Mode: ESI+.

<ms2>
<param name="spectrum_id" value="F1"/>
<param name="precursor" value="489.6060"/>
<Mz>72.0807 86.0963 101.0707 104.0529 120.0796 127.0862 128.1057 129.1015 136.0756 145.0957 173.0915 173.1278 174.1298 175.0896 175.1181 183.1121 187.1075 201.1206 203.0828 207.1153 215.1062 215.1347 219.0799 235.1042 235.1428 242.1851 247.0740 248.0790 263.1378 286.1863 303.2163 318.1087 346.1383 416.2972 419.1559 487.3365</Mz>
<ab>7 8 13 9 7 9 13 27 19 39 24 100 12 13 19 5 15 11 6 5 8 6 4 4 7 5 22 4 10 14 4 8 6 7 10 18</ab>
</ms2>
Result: By mass alone: 173.0915 C7H13N2O3+, 136.0756 C8H10NO+, 101.0707 C4H9N2O+. Commonly read as 136.0756 (tyrosine immonium), though other structures fit. Retention time: 254 s.

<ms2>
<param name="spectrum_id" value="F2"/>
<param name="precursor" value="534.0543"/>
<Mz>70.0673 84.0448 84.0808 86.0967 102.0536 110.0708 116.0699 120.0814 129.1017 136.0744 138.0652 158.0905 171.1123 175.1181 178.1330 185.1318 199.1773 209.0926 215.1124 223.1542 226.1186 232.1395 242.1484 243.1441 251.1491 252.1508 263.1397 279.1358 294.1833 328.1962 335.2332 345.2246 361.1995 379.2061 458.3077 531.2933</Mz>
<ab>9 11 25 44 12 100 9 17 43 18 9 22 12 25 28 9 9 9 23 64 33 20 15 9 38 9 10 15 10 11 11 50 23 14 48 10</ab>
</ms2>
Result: By mass alone: 110.0708 C5H8N3+, 86.0967 C5H12N+, 84.0808 C5H10N+. Commonly read as 110.0708 (histidine immonium), 86.0967 (leucine or isoleucine immonium), 84.0808 (lysine or pipecolate immonium), though other structures fit. Retention time: 256 s.

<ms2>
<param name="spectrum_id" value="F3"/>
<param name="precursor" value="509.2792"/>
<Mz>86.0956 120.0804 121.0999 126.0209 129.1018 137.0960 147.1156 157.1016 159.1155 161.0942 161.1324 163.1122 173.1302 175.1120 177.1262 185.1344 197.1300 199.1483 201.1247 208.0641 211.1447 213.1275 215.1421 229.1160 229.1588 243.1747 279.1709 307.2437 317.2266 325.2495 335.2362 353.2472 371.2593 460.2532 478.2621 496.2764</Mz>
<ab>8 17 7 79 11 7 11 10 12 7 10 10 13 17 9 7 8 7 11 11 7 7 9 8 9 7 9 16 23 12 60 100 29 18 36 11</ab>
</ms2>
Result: By mass alone: 161.1324 C12H17+, 159.1155 C12H15+, 147.1156 C11H15+. Retention time: 258 s.

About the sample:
Source given for the study: food metagenome
MS platform: maXis
Study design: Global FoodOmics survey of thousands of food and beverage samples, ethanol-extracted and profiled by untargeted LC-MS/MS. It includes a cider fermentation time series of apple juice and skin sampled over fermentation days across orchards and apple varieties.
Material: food
Extract: ethanol-water
Method: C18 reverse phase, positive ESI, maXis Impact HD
Data set: GFOP - Food - Plate1-26;28
Repository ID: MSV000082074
